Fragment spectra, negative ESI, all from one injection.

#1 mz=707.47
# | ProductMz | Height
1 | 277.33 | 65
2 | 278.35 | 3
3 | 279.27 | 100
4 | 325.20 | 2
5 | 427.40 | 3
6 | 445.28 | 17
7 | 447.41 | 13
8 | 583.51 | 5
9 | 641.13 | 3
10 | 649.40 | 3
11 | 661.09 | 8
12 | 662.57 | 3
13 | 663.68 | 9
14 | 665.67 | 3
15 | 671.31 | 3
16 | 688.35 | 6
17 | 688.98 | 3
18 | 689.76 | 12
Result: Best ion formula, uncertain: C38H69NaO8P-. Another ion of the same compound would help confirm this. RT = 5455 s Collision energy 35.

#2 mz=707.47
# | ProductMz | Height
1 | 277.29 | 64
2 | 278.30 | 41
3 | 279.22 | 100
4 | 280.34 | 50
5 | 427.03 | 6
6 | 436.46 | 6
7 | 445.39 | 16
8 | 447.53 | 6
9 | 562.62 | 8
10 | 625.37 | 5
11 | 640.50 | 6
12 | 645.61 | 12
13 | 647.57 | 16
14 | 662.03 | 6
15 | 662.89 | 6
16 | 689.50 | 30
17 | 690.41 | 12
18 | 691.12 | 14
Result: Best ion formula, uncertain: C40H68O8P-. This spectrum alone may not be enough to confirm it. RT = 5486 s Collision energy 35.

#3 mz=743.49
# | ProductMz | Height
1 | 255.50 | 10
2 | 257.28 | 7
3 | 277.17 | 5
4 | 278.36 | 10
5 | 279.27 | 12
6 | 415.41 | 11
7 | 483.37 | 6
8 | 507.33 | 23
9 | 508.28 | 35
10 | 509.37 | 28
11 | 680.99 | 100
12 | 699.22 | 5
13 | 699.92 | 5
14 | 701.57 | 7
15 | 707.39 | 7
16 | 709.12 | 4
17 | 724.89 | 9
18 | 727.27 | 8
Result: Best ion formula, uncertain: C40H72O10P-. Another ion of the same compound would help confirm this. RT = 5477 s Collision energy 35.

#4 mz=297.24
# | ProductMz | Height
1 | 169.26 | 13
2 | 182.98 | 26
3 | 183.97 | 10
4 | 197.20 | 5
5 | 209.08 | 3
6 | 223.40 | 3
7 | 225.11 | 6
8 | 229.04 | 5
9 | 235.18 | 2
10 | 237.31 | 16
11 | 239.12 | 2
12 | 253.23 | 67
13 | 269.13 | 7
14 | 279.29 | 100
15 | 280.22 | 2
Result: Best ion formula, uncertain: C18H33O3-. This scan alone may not settle the call. RT = 5468 s Collision energy 35.

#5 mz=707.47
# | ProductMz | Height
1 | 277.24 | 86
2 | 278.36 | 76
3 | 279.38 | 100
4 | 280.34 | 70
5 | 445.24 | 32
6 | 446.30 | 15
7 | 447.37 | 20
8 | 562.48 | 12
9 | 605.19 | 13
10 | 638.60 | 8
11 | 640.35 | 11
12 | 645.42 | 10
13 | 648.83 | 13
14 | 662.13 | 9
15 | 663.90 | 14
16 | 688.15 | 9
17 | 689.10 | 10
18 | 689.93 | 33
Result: Best ion formula, uncertain: C40H68O8P-. This spectrum alone may not be enough to confirm it. RT = 5480 s Collision energy 35.

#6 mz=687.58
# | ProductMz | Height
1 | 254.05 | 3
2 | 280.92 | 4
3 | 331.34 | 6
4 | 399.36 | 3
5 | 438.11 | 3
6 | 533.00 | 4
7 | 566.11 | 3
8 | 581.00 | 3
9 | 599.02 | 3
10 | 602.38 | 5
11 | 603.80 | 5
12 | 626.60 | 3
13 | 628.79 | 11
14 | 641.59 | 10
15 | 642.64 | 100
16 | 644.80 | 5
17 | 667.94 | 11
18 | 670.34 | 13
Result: Best ion formula, uncertain: C40H79O8-. This scan alone may not settle the call. RT = 5490 s Collision energy 35.

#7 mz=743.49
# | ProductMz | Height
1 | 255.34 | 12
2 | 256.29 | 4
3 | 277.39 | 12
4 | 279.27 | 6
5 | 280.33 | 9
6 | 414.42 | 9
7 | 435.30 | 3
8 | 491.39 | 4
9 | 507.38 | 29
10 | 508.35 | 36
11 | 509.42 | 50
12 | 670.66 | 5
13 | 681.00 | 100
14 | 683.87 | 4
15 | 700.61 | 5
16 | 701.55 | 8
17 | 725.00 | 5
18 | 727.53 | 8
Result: Best ion formula, uncertain: C40H72O10P-. Another ion of the same compound would help confirm this. RT = 5483 s Collision energy 35.

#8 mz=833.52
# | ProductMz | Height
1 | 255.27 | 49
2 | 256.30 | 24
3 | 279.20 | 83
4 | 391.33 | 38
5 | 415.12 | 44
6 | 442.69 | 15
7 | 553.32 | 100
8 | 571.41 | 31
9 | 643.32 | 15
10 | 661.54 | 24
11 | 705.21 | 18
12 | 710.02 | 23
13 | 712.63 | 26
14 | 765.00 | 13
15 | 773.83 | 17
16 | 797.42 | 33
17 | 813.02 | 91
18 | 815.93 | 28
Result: Best ion formula, uncertain: C43H78O13P-. This spectrum alone may not be enough to confirm it. RT = 5487 s Collision energy 35.

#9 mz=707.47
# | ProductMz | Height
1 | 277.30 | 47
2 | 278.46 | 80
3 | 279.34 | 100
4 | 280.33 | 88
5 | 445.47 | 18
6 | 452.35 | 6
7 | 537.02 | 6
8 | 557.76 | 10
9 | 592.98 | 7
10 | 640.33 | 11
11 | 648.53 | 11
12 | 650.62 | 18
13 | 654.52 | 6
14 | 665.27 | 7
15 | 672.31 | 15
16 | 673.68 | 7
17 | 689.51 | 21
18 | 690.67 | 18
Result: Best ion formula, uncertain: C38H69NaO8P-. Another ion of the same compound would help confirm this. RT = 5456 s Collision energy 35.

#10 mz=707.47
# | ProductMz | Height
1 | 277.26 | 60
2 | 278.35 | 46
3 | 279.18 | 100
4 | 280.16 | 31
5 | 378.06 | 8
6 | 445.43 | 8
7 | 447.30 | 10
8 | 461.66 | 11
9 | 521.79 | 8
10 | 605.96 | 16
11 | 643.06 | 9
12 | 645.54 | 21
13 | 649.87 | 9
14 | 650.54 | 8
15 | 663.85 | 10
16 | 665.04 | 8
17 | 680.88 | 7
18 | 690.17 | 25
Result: Best ion formula, uncertain: C40H68O8P-. This spectrum alone may not be enough to confirm it. RT = 5458 s Collision energy 35.

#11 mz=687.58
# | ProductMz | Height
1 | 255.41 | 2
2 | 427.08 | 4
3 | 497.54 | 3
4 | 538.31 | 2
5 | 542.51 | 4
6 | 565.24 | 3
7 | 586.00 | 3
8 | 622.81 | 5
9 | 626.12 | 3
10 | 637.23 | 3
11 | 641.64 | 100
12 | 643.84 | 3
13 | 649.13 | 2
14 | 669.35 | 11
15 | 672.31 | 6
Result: Best ion formula, uncertain: C40H79O8-. This scan alone may not settle the call. RT = 5476 s Collision energy 35.

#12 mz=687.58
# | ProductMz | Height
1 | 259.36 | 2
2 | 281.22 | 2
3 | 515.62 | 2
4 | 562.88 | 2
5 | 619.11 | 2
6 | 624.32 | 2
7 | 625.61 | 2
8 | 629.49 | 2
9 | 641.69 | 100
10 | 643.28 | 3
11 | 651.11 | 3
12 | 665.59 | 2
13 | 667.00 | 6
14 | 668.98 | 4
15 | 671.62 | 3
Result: Best ion formula, uncertain: C40H79O8-. This scan alone may not settle the call. RT = 5480 s Collision energy 35.

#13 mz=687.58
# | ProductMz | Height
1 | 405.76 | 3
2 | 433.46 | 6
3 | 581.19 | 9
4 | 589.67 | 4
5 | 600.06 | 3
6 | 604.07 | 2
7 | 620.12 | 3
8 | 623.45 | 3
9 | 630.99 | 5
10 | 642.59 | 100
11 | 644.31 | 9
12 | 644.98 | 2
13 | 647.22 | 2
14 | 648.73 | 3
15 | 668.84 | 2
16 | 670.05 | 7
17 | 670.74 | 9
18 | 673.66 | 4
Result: Best ion formula, uncertain: C40H79O8-. This scan alone may not settle the call. RT = 5486 s Collision energy 35.

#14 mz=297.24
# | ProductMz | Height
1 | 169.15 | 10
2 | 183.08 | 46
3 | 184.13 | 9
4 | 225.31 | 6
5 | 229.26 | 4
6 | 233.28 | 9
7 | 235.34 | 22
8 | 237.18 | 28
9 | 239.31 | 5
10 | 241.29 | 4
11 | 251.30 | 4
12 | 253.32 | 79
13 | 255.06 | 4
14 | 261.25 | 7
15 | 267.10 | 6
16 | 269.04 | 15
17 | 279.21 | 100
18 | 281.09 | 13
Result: Best ion formula, uncertain: C18H33O3-. This scan alone may not settle the call. RT = 5471 s Collision energy 35.

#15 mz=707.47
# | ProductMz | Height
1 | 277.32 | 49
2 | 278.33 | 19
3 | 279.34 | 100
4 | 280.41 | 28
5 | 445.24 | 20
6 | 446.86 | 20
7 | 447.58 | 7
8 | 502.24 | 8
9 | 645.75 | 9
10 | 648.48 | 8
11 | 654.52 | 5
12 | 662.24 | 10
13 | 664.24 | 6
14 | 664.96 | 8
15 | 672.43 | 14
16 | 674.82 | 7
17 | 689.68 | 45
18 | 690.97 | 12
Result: Best ion formula, uncertain: C40H68O8P-. This spectrum alone may not be enough to confirm it. RT = 5484 s Collision energy 35.

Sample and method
Acquired on: LTQ-FT (Thermo Fisher Scientific)
This injection: a blank or control run
Project: LC-MS analysis of parsley
